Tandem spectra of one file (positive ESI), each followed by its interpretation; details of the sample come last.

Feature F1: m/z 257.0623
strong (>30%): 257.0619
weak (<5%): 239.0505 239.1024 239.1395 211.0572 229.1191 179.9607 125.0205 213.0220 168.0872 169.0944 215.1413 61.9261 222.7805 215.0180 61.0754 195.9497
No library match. Formula: undetermined. Precursor loses CH2O2 to 211.0572, C5H8O4 to 125.0205. By mass alone: 61.0754 C2H9N2+. RT = 1.2 min

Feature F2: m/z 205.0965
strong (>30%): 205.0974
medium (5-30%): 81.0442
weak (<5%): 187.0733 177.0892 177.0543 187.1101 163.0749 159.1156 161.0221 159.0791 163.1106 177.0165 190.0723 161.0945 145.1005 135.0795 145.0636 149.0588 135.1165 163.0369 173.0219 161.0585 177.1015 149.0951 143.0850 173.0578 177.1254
Ion formula probably C11H13N2O2+. RT = 1.2 min

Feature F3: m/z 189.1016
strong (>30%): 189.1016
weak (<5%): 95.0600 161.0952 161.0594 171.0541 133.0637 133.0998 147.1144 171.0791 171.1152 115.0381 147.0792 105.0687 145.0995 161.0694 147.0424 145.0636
Ion C11H13N2O+, likely [M+H]+ of C11H12N2O; structure open. RT = 1.7 min

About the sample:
Source given for the study: environmental samples
MS platform: LTQ Orbitrap Elite
Sample metadata: material: sea spray aerosol on filter
Project: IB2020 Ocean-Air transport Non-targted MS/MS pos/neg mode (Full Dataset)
